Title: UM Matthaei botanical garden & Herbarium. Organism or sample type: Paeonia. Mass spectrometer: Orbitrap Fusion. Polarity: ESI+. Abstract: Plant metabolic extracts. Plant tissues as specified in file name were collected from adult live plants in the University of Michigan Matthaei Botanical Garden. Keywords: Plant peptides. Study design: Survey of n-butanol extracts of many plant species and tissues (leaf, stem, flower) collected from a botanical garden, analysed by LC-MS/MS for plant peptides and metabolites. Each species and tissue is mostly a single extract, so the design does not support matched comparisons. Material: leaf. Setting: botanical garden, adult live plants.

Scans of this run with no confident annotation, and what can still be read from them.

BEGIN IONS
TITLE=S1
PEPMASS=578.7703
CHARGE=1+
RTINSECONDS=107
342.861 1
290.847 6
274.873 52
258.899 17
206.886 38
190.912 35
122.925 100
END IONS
Reads as inorganic or metal-containing ion.

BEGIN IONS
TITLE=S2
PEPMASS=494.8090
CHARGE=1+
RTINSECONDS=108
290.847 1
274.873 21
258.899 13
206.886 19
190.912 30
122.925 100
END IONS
Reads as inorganic or metal-containing ion.

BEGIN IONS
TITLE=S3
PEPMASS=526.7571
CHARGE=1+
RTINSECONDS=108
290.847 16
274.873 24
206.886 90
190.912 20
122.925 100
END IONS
Reads as inorganic or metal-containing ion.

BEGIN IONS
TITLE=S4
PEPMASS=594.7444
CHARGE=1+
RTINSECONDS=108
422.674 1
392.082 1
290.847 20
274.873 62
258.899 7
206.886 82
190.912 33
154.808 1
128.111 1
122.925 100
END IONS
Reads as inorganic or metal-containing ion.

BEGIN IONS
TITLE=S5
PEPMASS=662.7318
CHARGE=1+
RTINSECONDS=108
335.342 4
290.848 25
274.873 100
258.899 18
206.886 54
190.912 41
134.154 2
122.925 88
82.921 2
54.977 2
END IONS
Reads as inorganic or metal-containing ion.

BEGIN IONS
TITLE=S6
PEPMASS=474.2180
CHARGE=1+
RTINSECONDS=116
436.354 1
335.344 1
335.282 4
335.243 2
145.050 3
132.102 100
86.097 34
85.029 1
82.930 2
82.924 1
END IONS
Best ion formula, uncertain: C18H36NO13+. This ion alone may not settle the call.

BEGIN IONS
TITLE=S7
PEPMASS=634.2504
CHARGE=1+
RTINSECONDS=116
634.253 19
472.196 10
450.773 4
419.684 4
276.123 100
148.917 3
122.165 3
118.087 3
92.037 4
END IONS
Best ion formula, uncertain: C31H40NO13+. A better scan would help confirm this.
Peak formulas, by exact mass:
  m/z 634.253 C31H40NO13+ precursor
  m/z 472.196 C25H30NO8+
  m/z 276.123 C15H18NO4+

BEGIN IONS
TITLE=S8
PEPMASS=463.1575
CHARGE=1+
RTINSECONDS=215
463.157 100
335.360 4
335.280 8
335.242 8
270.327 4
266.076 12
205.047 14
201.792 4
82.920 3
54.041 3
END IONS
Ion formula C21H28NaO10+; adduct and structure open. A better scan would help confirm this.

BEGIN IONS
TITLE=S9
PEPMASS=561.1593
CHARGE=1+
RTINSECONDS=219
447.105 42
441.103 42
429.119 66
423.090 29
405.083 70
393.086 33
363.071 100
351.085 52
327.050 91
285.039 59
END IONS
Likely formula C27H28O13 ([M+H]+, ion C27H29O13+).
Peak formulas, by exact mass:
  m/z 441.103 C19H21O12+
  m/z 429.119 C22H21O9+
  m/z 363.071 C17H15O9+
  m/z 327.050 C17H11O7+
  m/z 285.039 C15H9O6+

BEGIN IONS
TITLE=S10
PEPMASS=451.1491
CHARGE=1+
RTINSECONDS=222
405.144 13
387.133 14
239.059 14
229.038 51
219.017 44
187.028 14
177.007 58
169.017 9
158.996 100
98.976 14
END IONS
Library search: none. No formula scored well. Mass differences fit CH2O2 to 405.144, CH2O2 + H2O to 387.133.

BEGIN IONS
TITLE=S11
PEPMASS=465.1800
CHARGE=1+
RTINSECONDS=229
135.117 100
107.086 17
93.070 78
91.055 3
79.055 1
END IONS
[M+NH4]+ of C19H26O12; a weak lead is Gaultherin, COC(=O)c1ccccc1OC1OC(COC2OCC(O)C(O)C2O)C(O)C(O)C1O or something close to it. What was isolated is the M+1 isotope of that ion.

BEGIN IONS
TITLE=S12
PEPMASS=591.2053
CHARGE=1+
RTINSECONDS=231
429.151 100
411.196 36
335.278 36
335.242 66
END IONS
Ion formula C27H36NaO13+; adduct and structure open. A better scan would help confirm this.

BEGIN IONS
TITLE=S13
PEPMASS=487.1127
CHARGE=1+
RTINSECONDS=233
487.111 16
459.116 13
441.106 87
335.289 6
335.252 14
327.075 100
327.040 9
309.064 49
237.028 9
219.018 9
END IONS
Reads as metal adduct ion.

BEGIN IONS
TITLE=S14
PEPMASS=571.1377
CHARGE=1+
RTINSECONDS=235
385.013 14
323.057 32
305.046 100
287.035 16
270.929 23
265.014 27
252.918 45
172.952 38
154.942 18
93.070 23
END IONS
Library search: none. No formula scored well. Low-mass fragments fit 93.070 C7H9+.

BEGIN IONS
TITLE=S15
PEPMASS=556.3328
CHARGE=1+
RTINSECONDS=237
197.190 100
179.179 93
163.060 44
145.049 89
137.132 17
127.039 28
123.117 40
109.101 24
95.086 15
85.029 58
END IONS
[M+NH4]+ of C25H46O12; a weak lead is CC(CCC1C(C)CC(OC2OC(CO)C(O)C(O)C2O)CC1(C)C)OC1OC(CO)C(O)C(O)C1O or something close to it.
Peak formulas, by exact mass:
  m/z 197.190 C13H25O+
  m/z 179.179 C13H23+
  m/z 163.060 C6H11O5+
  m/z 145.049 C6H9O4+
  m/z 137.132 C10H17+
  m/z 127.039 C6H7O3+
  m/z 123.117 C9H15+
  m/z 109.101 C8H13+
  m/z 95.086 C7H11+
  m/z 85.029 C4H5O2+

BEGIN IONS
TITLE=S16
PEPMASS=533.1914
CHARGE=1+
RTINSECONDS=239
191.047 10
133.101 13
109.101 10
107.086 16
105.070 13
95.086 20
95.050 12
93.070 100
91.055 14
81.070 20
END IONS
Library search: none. Candidate ion formulas, none certain: C20H39O12P2+ (97% of fragment height). Low-mass fragments fit 133.101 C10H13+, 109.101 C8H13+, 107.086 C8H11+, 105.070 C8H9+, 95.086 C7H11+, 95.050 C6H7O+, 93.070 C7H9+, 91.055 C7H7+, 81.070 C6H9+.

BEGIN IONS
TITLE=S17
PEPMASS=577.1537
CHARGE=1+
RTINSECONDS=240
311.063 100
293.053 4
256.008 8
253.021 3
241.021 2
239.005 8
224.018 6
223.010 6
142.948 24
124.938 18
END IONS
Ion formula C27H29O14+; adduct and structure open. A better scan would help confirm this.

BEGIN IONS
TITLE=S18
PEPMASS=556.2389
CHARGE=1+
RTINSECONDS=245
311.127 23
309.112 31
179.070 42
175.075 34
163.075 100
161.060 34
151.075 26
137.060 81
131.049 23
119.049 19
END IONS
[M+NH4]+ of C26H34O12; a weak lead is COc1cc(C(OC2OC(CO)C(O)C(O)C2O)C(CO)Oc2ccc(C=CCO)cc2OC)ccc1O or something close to it.
Peak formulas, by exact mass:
  m/z 179.070 C10H11O3+
  m/z 175.075 C11H11O2+
  m/z 163.075 C10H11O2+
  m/z 161.060 C10H9O2+
  m/z 151.075 C9H11O2+
  m/z 137.060 C8H9O2+
  m/z 131.049 C9H7O+
  m/z 119.049 C8H7O+
Chance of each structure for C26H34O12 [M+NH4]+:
  Citrusin A, COc1cc(C=CCO)ccc1OC(CO)C(O)c1ccc(OC2OC(CO)C(O)C(O)C2O)c(OC)c1: 0.30
  COc1ccc(C(OC2OC(CO)C(O)C(O)C2O)C(CO)Oc2ccc(C=CCO)cc2OC)cc1O: 0.13
  COc1cc(C(OC2OC(CO)C(O)C(O)C2O)C(CO)Oc2ccc(C=CCO)cc2OC)ccc1O: 0.11
  COc1cc(C(O)C(CO)Oc2ccc(C=CCOC3OC(CO)C(O)C(O)C3O)cc2OC)ccc1O: 0.07
  COc1cc(C(O)C(COC2OC(CO)C(O)C(O)C2O)Oc2ccc(C=CCO)cc2OC)ccc1O: 0.07
  something else: 0.32

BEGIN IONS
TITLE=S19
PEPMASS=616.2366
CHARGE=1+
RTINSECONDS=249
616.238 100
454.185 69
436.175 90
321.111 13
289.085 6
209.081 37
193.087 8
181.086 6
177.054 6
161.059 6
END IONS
Best ion formula, uncertain: C31H38NO12+.
Peak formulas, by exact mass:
  m/z 616.238 C31H38NO12+ precursor
  m/z 454.185 C25H28NO7+
  m/z 436.175 C25H26NO6+
  m/z 209.081 C11H13O4+
  m/z 193.087 C11H13O3+
  m/z 181.086 C10H13O3+
  m/z 177.054 C10H9O3+
  m/z 161.059 C10H9O2+

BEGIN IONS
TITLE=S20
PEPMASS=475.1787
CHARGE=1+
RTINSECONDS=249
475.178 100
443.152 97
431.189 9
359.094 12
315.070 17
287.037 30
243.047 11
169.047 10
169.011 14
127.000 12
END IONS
Best ion formula, uncertain: C19H32NaO12+. This ion alone may not settle the call.
Peak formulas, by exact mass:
  m/z 475.178 C19H32NaO12+ precursor
  m/z 443.152 C18H28NaO11+ (CH4O lost)
  m/z 431.189 C18H32NaO10+ (CO2 lost)
  m/z 359.094 C13H20NaO10+
  m/z 315.070 C11H16NaO9+
  m/z 287.037 C9H12NaO9+
  m/z 243.047 C8H12NaO7+
  m/z 169.047 C6H10NaO4+
  m/z 169.011 C5H6NaO5+
  m/z 127.000 C3H4NaO4+

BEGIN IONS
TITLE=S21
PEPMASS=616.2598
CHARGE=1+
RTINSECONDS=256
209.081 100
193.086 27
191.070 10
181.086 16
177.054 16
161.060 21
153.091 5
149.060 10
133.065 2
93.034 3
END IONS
[M+NH4]+ of C28H38O14; a weak lead is COc1cc(C=CCO)cc(OC)c1OC(CO)C(O)c1cc(OC)c(OC2OC(CO)C(O)C(O)C2O)c(OC)c1 or something close to it. Likely class: Lignan glycosides.
Peak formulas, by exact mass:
  m/z 209.081 C11H13O4+
  m/z 193.086 C11H13O3+
  m/z 191.070 C11H11O3+
  m/z 181.086 C10H13O3+
  m/z 177.054 C10H9O3+
  m/z 161.060 C10H9O2+
  m/z 153.091 C9H13O2+
  m/z 149.060 C9H9O2+
Chance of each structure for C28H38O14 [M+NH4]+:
  COc1cc(C=CCO)cc(OC)c1OC(CO)C(O)c1cc(OC)c(OC2OC(CO)C(O)C(O)C2O)c(OC)c1: 0.11
  COc1cc(C(O)C(COC2OC(CO)C(O)C(O)C2O)Oc2c(OC)cc(C=CCO)cc2OC)cc(OC)c1O: 0.09
  COc1cc(C(O)C(CO)Oc2c(OC)cc(C=CCOC3OC(CO)C(O)C(O)C3O)cc2OC)cc(OC)c1O: 0.04
  COc1cc(C(O)C(COC2C(O)OC(CO)C(O)C2O)Oc2c(OC)cc(C=CCO)cc2OC)cc(OC)c1O: 0.03
  something else: 0.73

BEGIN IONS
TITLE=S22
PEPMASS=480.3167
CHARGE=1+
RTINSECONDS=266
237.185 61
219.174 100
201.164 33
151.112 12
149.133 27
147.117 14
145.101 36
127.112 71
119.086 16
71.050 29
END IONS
Likely formula C23H42O9 ([M+NH4]+, ion C23H46NO9+).
Peak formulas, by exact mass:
  m/z 237.185 C15H25O2+
  m/z 219.174 C15H23O+
  m/z 201.164 C15H21+
  m/z 151.112 C10H15O+
  m/z 149.133 C11H17+
  m/z 147.117 C11H15+
  m/z 145.101 C11H13+
  m/z 127.112 C8H15O+
  m/z 119.086 C9H11+
  m/z 71.050 C4H7O+

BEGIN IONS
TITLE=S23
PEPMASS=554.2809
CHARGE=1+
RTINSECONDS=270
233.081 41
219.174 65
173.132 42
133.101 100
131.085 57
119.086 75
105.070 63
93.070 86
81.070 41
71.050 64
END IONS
Likely formula C24H40O13 ([M+NH4]+, ion C24H44NO13+).
Peak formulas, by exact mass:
  m/z 233.081 C13H13O4+
  m/z 219.174 C15H23O+
  m/z 173.132 C13H17+
  m/z 133.101 C10H13+
  m/z 131.085 C10H11+
  m/z 119.086 C9H11+
  m/z 105.070 C8H9+
  m/z 93.070 C7H9+
  m/z 81.070 C6H9+
  m/z 71.050 C4H7O+

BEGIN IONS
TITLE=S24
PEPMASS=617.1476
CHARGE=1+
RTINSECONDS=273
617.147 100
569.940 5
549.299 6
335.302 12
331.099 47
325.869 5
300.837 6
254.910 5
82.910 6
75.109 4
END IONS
Ion formula C27H30NaO15+; adduct and structure open.

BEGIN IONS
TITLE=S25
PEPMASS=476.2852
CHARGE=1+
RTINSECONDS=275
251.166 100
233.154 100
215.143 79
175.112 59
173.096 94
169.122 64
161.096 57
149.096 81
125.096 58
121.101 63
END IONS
Best ion formula, uncertain: C23H42NO9+.
Peak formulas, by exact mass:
  m/z 233.154 C15H21O2+
  m/z 215.143 C15H19O+
  m/z 175.112 C12H15O+
  m/z 173.096 C12H13O+
  m/z 169.122 C10H17O2+
  m/z 161.096 C11H13O+
  m/z 149.096 C10H13O+
  m/z 125.096 C8H13O+
  m/z 121.101 C9H13+

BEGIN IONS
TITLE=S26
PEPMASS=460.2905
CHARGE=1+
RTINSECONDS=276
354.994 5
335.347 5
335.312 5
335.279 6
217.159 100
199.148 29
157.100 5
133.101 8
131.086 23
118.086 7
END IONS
Best ion formula, uncertain: C23H42NO8+.
Peak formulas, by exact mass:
  m/z 335.279 C18H39O5+
  m/z 217.159 C15H21O+
  m/z 199.148 C15H19+
  m/z 157.100 C12H13+
  m/z 133.101 C10H13+
  m/z 131.086 C10H11+

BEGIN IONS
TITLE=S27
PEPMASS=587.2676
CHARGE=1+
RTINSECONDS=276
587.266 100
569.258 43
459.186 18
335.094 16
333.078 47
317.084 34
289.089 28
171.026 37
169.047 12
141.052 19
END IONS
Best ion formula, uncertain: C26H44NaO13+.
Peak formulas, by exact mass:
  m/z 587.266 C26H44NaO13+ precursor
  m/z 569.258 C26H42NaO12+ (H2O lost)
  m/z 459.186 C21H31O11+
  m/z 171.026 C5H8NaO5+
  m/z 169.047 C6H10NaO4+
  m/z 141.052 C5H10NaO3+

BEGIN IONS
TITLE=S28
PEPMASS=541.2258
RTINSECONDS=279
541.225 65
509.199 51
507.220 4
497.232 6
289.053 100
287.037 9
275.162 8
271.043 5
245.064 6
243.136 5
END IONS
Best ion formula, uncertain: C24H38NaO12+.
Peak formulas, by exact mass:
  m/z 541.225 C24H38NaO12+ precursor
  m/z 509.199 C23H34NaO11+ (CH4O lost)
  m/z 289.053 C9H14NaO9+
  m/z 287.037 C9H12NaO9+
  m/z 275.162 C15H24NaO3+
  m/z 271.043 C9H12NaO8+
  m/z 245.064 C8H14NaO7+
  m/z 243.136 C14H20NaO2+

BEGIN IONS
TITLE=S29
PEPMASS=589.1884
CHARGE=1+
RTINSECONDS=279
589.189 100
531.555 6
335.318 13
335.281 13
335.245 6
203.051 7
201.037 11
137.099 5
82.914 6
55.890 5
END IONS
Best ion formula, uncertain: C24H38KO14+. This ion alone may not settle the call.

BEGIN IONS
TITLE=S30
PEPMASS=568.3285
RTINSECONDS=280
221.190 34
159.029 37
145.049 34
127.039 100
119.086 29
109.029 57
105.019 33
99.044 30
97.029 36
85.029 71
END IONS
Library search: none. Candidate ion formulas, none certain: C30H50NO7S+ (96% of fragment height). Low-mass fragments fit 159.029 C6H7O5+, 145.049 C6H9O4+, 127.039 C6H7O3+, 119.086 C9H11+, 109.029 C6H5O2+, 105.019 C3H5O4+, 99.044 C5H7O2+, 97.029 C5H5O2+, 85.029 C4H5O2+.
